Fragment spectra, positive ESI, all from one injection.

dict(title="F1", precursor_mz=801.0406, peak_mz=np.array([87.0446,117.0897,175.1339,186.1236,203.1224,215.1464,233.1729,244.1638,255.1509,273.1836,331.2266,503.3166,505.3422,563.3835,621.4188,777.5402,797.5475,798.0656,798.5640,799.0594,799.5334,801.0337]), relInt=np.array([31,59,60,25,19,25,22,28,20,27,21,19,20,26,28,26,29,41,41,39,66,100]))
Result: Low-mass fragments fit 87.0446 C4H7O2+. Formula: undetermined. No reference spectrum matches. RT = 8.8 min

dict(title="F2", precursor_mz=611.4680, peak_mz=np.array([149.1292,157.1147,175.1483,177.1347,217.1561,229.1949,233.1933,243.2156,261.2208,267.2111,327.2417,405.3621,406.3562,423.3629,424.3666,425.3718,595.5111,608.4706,609.3864,609.4396,609.4772,611.4705]), relInt=np.array([3,2,3,3,2,2,2,2,3,2,3,2,2,100,24,6,2,2,2,3,5,5]), assignment=["","","","","","","","","","","","","","C30H47O+","","","","","","","","C39H63O5+ precursor"])
Result: C39H63O5+; most likely C39H62O5 as [M+H]+. No structure assigned. Likely class: Prenol lipids. Estimated probability 0.83. RT = 8.7 min

dict(title="F3", precursor_mz=814.6418, peak_mz=np.array([117.0931,133.0910,175.1334,244.1702,260.2352,261.2224,278.2475,337.1022,447.2965,507.3453,561.3662,634.5822,635.5824,652.5872,653.5946,654.5858,795.5510,804.5756,805.0709,811.6160,812.5679,813.0790]), relInt=np.array([8,7,9,7,7,21,14,22,7,6,7,58,37,100,50,8,7,8,7,16,8,38]), assignment=["","","C9H19O3+","C16H22NO+","","C18H29O+","C18H32NO+","","C23H43O8+","","","","","C40H78NO5+","","","","","","","",""])
Result: Probably HexCer 40:2;O4, C46H87NO10, as [M+H]+. Estimated probability 0.81. RT = 8.9 min

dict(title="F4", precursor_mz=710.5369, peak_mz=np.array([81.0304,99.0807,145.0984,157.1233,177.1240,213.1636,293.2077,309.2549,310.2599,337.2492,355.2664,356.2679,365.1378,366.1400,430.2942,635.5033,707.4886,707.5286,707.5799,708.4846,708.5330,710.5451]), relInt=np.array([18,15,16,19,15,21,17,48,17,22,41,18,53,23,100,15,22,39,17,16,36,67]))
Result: Mass differences fit C2H5NO2 to 635.5033. Low-mass fragments fit 99.0807 C6H11O+. Formula: undetermined. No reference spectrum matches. RT = 8.9 min

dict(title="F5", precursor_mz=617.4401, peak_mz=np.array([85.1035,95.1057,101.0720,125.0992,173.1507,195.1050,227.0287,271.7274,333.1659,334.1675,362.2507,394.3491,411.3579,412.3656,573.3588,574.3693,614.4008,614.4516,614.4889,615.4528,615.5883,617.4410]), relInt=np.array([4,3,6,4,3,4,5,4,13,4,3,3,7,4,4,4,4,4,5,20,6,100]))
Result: Best ion formula, uncertain: C35H62NaO7+. This scan alone may not settle the call. RT = 8.8 min

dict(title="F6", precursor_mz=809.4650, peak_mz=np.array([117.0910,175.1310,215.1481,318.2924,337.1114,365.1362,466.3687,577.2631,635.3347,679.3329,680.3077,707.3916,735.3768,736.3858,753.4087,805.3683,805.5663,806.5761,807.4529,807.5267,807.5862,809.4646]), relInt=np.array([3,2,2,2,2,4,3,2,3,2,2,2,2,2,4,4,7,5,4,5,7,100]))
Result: Best ion formula, uncertain: C43H69O14+. This scan alone may not settle the call. RT = 8.7 min

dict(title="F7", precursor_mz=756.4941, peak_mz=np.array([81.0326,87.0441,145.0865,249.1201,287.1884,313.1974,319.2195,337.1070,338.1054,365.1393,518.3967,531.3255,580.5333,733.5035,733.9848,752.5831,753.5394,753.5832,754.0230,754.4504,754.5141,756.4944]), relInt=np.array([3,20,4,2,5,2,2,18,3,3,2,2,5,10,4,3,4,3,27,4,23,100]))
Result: Low-mass fragments fit 145.0865 C7H13O3+, 87.0441 C4H7O2+. Formula: undetermined. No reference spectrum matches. RT = 8.8 min

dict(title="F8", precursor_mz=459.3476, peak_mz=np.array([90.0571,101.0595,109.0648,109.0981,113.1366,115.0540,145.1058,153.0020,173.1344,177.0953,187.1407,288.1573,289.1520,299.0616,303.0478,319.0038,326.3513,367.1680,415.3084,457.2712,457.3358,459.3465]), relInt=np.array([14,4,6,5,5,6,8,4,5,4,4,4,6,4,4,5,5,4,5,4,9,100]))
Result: Low-mass fragments fit 115.0540 C9H7+, 109.0648 C7H9O+. Formula: undetermined. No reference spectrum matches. RT = 8.8 min

dict(title="F9", precursor_mz=573.4113, peak_mz=np.array([95.0851,97.0994,109.0634,133.1016,139.1144,227.1335,307.1876,315.1595,317.0015,317.1726,318.1751,319.1811,517.4543,528.3348,555.4062,557.3900,557.4630,558.4584,570.4545,571.4006,571.4488,573.4135]), relInt=np.array([2,1,1,1,1,2,2,3,1,70,9,2,1,1,1,1,2,2,2,5,3,100]), assignment=["","","","","","","","","","C19H25O4+","","","","","","","","","","","","C35H57O6+ precursor"])
Result: Best ion formula, uncertain: C35H57O6+. This scan alone may not settle the call. Estimated probability 0.81. RT = 8.6 min

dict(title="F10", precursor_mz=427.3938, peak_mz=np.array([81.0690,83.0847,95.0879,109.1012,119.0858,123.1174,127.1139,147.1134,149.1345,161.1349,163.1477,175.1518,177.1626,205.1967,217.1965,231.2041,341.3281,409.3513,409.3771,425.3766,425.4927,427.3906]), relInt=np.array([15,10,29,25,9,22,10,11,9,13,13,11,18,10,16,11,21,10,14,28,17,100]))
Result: Ion formula C30H51O+; adduct and structure open. RT = 8.6 min

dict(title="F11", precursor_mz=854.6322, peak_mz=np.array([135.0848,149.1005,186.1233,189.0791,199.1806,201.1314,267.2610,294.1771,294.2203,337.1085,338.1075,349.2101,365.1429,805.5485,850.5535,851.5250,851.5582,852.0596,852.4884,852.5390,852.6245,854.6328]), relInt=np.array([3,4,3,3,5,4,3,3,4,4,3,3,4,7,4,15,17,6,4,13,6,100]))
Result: Best ion formula, uncertain: C46H89NNaO11+. This ion alone may not settle the call. RT = 8.8 min

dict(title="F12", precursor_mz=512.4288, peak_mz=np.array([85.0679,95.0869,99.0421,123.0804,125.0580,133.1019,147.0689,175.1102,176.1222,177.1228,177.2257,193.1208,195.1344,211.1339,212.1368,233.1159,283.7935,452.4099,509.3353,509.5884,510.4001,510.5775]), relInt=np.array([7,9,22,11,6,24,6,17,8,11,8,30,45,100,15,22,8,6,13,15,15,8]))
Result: Low-mass fragments fit 133.1019 C10H13+, 123.0804 C8H11O+. Formula: undetermined. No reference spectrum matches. RT = 8.8 min

dict(title="F13", precursor_mz=517.3861, peak_mz=np.array([95.0847,113.0598,159.1136,189.0903,194.1241,195.1365,196.1466,211.1396,213.1517,233.1144,234.1190,235.1048,235.1301,251.1217,261.1490,262.1831,415.3211,515.3662,517.3864]), relInt=np.array([1,1,1,1,1,2,1,1,1,33,4,1,4,1,1,1,1,6,100]), assignment=["","","","","","","","","","C12H18NaO3+","","","C12H20NaO3+","","C16H21O3+","","","","C30H54NaO5+ precursor"])
Result: C30H54NaO5+; most likely C30H54O5 as [M+Na]+. No structure assigned. Estimated probability 0.86. RT = 8.8 min

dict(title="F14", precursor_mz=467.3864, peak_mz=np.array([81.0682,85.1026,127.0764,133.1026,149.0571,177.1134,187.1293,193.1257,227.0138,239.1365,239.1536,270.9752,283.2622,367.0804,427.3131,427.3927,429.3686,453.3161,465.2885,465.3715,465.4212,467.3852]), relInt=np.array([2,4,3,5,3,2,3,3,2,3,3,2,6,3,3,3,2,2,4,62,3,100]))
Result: Ion formula C30H52NaO2+; adduct and structure open. This ion alone may not settle the call. RT = 8.6 min

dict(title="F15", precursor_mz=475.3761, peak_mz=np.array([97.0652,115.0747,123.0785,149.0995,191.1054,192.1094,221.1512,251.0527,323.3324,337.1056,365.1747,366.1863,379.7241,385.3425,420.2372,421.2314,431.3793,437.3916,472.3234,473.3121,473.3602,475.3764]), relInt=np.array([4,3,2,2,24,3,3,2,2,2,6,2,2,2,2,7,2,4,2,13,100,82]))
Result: Ranked ion formulas (unconfirmed): C30H51O4+, score 0.23. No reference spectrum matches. RT = 8.8 min

dict(title="F16", precursor_mz=473.3596, peak_mz=np.array([97.0669,115.0767,149.0856,161.1002,167.1078,169.1212,171.1121,177.1261,191.1038,199.1486,203.1403,411.3620,412.3640,429.3202,429.3722,430.3763,431.3790,447.3857,448.3836,471.3301,471.3882,473.3606]), relInt=np.array([2,7,2,2,2,2,2,3,13,2,2,10,5,3,59,22,7,3,3,17,2,100]), assignment=["","","","","","C10H17O2+","","C12H17O+","","","","C29H47O+ (CH2O3 lost)","","","C29H49O2+ (CO2 lost)","","","","","","","C30H49O4+ precursor"])
Result: Best ion formula, uncertain: C30H49O4+. This scan alone may not settle the call. Estimated probability 0.77. RT = 8.8 min

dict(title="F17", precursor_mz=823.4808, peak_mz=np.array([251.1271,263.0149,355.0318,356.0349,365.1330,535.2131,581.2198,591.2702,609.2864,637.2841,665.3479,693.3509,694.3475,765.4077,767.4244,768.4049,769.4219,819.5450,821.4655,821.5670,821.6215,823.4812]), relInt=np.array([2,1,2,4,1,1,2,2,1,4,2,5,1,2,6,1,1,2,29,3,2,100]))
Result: Best ion formula, uncertain: C42H72NaO14+. This scan alone may not settle the call. RT = 8.7 min

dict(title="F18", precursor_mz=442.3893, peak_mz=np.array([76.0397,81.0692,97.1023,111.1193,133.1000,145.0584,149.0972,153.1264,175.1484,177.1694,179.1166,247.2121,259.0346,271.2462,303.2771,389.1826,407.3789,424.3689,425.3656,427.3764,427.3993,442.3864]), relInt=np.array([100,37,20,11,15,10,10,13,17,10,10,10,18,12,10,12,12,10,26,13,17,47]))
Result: Ion formula C26H52NO4+; adduct and structure open. RT = 8.6 min

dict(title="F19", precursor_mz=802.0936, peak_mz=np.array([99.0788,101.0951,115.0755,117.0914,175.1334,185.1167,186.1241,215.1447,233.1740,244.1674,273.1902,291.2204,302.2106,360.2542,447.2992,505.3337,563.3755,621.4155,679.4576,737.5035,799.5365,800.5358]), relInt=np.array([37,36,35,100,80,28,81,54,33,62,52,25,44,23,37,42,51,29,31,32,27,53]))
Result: Low-mass fragments fit 117.0914 C6H13O2+, 115.0755 C6H11O2+. Formula: undetermined. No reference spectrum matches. RT = 8.8 min

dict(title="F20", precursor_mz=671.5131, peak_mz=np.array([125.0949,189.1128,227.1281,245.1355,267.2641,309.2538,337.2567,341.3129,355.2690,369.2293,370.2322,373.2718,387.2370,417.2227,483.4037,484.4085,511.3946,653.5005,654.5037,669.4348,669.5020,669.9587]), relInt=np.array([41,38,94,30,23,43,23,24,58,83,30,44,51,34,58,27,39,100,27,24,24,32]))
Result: Mass differences fit H2O to 653.5005. Formula: undetermined. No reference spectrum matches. RT = 8.6 min

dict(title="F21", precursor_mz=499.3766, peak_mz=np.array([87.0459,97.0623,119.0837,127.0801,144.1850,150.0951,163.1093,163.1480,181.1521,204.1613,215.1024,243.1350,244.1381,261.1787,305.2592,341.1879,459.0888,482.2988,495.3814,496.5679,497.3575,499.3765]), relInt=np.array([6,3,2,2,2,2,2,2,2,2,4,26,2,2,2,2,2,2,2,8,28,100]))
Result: Best ion formula, uncertain: C30H52NaO4+. RT = 8.7 min

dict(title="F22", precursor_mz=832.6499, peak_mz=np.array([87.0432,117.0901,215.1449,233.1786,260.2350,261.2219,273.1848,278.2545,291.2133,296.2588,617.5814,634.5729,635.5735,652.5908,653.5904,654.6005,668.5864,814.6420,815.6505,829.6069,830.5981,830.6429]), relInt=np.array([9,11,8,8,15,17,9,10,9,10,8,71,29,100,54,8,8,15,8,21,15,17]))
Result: Best ion formula, uncertain: C46H90NO11+. RT = 8.8 min

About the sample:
Species: Homo sapiens
Acquired on: maXis
Study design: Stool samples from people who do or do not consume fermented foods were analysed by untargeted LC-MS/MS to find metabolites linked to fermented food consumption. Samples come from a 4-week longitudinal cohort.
Material: feces
Title: Danone fermentation study
Keywords: fecal, fermentation, fermented foods
